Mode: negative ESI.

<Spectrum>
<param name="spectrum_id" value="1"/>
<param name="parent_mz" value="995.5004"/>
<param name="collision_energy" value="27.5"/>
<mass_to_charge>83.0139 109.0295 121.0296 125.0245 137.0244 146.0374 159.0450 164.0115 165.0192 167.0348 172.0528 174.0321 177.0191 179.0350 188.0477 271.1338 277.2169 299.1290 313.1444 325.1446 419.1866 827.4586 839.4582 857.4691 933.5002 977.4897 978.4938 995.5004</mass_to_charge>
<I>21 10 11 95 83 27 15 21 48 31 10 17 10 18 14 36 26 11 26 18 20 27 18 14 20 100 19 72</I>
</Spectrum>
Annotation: Precursor loses H2O to 977.4897. Low-mass fragments fit 125.0245 C6H5O3-, 109.0295 C6H5O2-, 83.0139 C4H3O2-. Formula: undetermined. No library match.

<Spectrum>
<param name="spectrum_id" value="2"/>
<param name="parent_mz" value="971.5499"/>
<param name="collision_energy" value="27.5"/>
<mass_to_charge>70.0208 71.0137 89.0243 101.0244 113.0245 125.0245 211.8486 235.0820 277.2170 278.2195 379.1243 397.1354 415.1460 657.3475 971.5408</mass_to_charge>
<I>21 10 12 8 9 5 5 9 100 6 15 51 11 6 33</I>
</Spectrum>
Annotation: Low-mass fragments fit 113.0245 C5H5O3-, 101.0244 C4H5O3-, 89.0243 C3H5O3-, 71.0137 C3H3O2-. Formula: undetermined. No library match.

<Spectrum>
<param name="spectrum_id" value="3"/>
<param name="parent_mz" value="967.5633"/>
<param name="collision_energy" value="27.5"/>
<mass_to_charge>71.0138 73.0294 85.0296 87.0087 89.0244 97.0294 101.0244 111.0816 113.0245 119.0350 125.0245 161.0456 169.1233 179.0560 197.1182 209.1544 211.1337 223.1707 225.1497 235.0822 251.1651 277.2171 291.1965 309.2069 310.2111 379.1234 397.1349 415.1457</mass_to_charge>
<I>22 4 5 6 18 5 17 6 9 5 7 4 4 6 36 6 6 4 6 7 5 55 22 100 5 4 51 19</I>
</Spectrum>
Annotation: Low-mass fragments fit 125.0245 C6H5O3-, 113.0245 C5H5O3-, 111.0816 C7H11O-, 101.0244 C4H5O3-, 89.0244 C3H5O3-, 87.0087 C3H3O3-, 71.0138 C3H3O2-. Possible markers: 89.0244 (lactate). Formula: undetermined. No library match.

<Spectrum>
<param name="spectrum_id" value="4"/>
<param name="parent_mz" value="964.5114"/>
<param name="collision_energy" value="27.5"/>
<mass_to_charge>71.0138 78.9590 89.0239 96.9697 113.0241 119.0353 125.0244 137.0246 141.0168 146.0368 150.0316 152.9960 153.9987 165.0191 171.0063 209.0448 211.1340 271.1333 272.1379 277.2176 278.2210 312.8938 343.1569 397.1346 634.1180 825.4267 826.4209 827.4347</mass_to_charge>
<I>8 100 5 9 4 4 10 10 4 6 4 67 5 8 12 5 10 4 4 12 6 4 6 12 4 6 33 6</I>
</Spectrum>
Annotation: Low-mass fragments fit 125.0244 C6H5O3-, 71.0138 C3H3O2-. Formula: undetermined. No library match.

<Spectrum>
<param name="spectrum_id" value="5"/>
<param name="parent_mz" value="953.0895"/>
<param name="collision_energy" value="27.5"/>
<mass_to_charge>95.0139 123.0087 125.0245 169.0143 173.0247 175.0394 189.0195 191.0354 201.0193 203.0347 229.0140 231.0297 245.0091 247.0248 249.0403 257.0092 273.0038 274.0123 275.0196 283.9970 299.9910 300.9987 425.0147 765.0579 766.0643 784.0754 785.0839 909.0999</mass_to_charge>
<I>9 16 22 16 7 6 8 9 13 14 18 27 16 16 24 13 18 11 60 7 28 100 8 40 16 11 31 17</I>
<assignment>"C5H3O2-" "" "C6H5O3-" "C7H5O5-" "" "" "" "C10H7O4-" "" "C11H7O4-" "" "C12H7O5-" "" "C12H7O6-" "C12H9O6-" "" "" "" "C13H7O7-" "" "" "" "" "C34H21O21-" "" "C34H24O22-•" "C34H25O22-" "C40H29O25-"</assignment>
</Spectrum>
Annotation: Tentatively O=C(OC1C(O)OC2COC(=O)c3cc(O)c(O)c(O)c3-c3c(cc(O)c(O)c3O)C(=O)OC2C1OC(=O)c1cc(O)c(O)c(Oc2c(C(=O)O)cc(O)c(O)c2O)c1)c1cc(O)c(O)c(O)c1 or a related isomer (C41H30O27, [M-H]-). Likely class: Tannins. Confidence 0.51.

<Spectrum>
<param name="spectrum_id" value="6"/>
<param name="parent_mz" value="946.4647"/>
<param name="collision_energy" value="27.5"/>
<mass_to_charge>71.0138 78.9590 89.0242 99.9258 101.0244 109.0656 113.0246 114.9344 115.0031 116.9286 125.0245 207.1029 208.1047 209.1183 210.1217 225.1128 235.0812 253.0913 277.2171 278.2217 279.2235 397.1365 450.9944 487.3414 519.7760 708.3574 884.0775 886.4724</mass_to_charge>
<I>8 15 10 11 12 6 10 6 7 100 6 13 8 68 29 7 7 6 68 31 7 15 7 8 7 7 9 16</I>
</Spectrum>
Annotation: Low-mass fragments fit 125.0245 C6H5O3-, 113.0246 C5H5O3-, 101.0244 C4H5O3-, 89.0242 C3H5O3-, 71.0138 C3H3O2-. Formula: undetermined. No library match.

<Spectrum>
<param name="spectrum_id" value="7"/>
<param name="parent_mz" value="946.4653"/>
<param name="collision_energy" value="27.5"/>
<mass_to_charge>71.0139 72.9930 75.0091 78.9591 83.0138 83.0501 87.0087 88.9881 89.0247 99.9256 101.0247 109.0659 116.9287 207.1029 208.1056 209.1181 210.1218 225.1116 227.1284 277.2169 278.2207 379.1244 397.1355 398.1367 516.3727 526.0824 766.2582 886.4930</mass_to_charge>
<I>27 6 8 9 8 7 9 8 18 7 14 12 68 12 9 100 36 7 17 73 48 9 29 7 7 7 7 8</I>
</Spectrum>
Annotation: Low-mass fragments fit 109.0659 C7H9O-, 101.0247 C4H5O3-, 89.0247 C3H5O3-, 87.0087 C3H3O3-, 83.0501 C5H7O-, 83.0138 C4H3O2-, 75.0091 C2H3O3-, 72.9930 C2HO3-, 71.0139 C3H3O2-. Possible markers: 89.0247 (lactate). Formula: undetermined. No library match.

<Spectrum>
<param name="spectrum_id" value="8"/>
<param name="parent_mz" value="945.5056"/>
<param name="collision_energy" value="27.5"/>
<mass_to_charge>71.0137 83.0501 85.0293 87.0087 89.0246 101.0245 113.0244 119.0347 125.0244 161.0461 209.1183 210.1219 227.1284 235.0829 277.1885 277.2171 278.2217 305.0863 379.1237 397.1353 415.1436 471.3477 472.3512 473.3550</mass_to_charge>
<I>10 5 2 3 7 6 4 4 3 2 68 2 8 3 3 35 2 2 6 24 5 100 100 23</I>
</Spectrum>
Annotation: Low-mass fragments fit 101.0245 C4H5O3-, 89.0246 C3H5O3-, 71.0137 C3H3O2-. Formula: undetermined. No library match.

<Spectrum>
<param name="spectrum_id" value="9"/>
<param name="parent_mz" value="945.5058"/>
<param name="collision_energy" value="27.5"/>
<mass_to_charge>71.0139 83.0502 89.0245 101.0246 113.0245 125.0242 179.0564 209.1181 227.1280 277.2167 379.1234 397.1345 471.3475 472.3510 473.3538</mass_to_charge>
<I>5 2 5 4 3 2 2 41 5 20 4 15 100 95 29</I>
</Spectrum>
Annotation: Low-mass fragments fit 89.0245 C3H5O3-, 71.0139 C3H3O2-. Formula: undetermined. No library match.

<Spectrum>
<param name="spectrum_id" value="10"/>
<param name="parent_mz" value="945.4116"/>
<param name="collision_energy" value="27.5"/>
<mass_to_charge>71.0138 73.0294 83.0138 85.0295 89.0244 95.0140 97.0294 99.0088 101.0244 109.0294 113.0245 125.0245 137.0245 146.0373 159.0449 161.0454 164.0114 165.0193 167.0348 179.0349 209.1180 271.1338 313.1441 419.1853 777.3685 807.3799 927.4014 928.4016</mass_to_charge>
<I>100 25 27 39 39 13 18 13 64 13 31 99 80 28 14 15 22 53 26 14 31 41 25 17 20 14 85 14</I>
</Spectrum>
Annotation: Precursor loses H2O to 927.4014. Low-mass fragments fit 125.0245 C6H5O3-, 113.0245 C5H5O3-, 109.0294 C6H5O2-, 101.0244 C4H5O3-, 99.0088 C4H3O3-, 97.0294 C5H5O2-, 95.0140 C5H3O2-, 89.0244 C3H5O3-, 85.0295 C4H5O2-, 83.0138 C4H3O2-, 73.0294 C3H5O2-, 71.0138 C3H3O2-. Possible markers: 113.0245 (hexuronic acid or hexose fragment), 89.0244 (lactate). Formula: undetermined. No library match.

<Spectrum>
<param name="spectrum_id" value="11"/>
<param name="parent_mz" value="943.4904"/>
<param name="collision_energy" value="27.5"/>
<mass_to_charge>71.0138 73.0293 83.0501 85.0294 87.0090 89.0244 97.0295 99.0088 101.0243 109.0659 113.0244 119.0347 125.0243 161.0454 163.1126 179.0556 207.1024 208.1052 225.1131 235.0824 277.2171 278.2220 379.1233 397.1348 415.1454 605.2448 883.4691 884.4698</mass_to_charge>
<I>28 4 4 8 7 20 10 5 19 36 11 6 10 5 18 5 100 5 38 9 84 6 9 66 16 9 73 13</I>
<assignment>"C3H3O2-" "C3H5O2-" "C5H7O-" "C4H5O2-" "C3H3O3-" "C3H5O3-" "C5H5O2-" "C4H3O3-" "C4H5O3-" "C7H9O-" "C5H5O3-" "C4H7O4-" "C6H5O3-" "C6H9O5-" "C11H15O-" "C6H11O6-" "C12H15O3-" "" "C12H17O4-" "C9H15O7-" "C18H29O2-" "" "" "C15H25O12-" "C15H27O13-" "C27H41O15-" "C45H71O17-" ""</assignment>
</Spectrum>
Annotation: Best ion formula, uncertain: C47H75O19-. Confidence 0.81.

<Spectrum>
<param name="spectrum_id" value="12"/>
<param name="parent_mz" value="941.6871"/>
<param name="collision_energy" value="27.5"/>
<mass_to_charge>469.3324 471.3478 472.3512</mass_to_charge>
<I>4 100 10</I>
<assignment>"" "C30H47O4-" ""</assignment>
</Spectrum>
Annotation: Best ion formula, uncertain: C60H93O8-.

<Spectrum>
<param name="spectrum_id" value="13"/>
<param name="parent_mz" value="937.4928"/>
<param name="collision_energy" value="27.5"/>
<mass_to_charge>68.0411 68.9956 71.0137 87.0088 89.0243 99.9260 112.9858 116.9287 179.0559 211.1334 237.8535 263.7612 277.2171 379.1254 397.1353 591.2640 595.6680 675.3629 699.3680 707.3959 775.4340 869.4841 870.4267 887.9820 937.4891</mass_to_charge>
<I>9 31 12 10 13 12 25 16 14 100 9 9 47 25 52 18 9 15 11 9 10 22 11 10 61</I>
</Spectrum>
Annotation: Low-mass fragments fit 89.0243 C3H5O3-, 87.0088 C3H3O3-, 71.0137 C3H3O2-. Formula: undetermined. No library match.

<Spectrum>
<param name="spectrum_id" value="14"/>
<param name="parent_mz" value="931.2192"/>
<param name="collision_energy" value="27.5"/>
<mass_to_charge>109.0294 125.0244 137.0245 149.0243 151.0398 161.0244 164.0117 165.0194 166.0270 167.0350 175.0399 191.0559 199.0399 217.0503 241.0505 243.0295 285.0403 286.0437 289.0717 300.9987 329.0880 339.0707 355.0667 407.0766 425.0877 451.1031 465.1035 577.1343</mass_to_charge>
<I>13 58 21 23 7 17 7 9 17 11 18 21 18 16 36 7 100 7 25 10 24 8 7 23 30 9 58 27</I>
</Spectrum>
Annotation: Possibly a dimer of the ion at 465.1035. Low-mass fragments fit 125.0244 C6H5O3-, 109.0294 C6H5O2-. Formula: undetermined. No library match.

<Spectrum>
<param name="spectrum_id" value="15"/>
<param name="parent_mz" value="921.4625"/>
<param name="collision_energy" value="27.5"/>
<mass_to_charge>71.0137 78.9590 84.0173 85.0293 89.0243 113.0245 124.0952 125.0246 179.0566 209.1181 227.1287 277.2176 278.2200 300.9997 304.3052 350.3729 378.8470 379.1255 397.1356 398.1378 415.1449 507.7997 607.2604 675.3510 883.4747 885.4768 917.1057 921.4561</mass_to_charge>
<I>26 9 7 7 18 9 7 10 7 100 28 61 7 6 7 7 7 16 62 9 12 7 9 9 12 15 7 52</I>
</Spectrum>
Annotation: Low-mass fragments fit 125.0246 C6H5O3-, 113.0245 C5H5O3-, 89.0243 C3H5O3-, 85.0293 C4H5O2-, 71.0137 C3H3O2-. Possible markers: 89.0243 (lactate). Formula: undetermined. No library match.

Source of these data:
Source given for the study: Rosa multiflora
Acquired on: Q Exactive
Data set: Reference metabolome of Rosa multiflora, several tissues, redundant spectra removed
